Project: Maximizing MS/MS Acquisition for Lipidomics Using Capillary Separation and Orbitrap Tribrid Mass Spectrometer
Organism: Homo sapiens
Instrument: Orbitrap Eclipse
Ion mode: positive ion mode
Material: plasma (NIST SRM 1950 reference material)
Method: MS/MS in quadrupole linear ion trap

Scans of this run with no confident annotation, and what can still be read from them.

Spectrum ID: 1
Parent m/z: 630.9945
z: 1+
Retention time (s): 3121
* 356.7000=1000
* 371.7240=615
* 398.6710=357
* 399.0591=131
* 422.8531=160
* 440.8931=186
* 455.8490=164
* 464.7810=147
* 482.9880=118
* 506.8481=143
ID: Reads as inorganic or metal-containing ion. Estimated probability 0.65.

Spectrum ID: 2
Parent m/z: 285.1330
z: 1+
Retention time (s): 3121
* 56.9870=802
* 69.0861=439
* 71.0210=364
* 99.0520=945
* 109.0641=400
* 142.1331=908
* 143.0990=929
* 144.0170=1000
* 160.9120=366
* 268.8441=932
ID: Unknown.

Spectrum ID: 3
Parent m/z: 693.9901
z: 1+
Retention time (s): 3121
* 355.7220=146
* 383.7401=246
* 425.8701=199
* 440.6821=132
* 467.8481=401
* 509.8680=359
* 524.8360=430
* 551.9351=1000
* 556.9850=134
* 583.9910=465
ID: Reads as inorganic or metal-containing ion. Estimated probability 0.65.

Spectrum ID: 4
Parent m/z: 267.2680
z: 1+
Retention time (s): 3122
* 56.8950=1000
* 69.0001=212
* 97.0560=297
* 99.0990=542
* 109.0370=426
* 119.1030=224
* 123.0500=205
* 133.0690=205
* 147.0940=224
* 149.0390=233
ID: No annotation.

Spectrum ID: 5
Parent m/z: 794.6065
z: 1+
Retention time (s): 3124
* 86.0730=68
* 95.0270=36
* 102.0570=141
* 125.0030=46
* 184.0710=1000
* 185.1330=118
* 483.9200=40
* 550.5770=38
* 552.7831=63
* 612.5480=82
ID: Ion formula probably C46H85NO7P+.

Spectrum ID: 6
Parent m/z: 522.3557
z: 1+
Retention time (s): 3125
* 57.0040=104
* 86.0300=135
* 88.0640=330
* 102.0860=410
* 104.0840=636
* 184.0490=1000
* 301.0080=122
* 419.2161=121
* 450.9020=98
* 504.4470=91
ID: Ion formula probably C26H53NO7P+.

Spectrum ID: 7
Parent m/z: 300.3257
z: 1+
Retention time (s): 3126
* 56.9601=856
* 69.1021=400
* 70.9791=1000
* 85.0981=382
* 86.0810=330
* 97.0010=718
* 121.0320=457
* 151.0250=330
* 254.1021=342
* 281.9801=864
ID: No annotation.

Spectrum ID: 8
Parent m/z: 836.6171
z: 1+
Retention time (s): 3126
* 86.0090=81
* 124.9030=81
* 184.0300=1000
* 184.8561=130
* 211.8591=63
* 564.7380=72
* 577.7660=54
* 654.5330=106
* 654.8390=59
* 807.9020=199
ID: Likely the lipid PC 40:5 (C48H86NO8P, [M+H]+). Estimated probability 0.74.
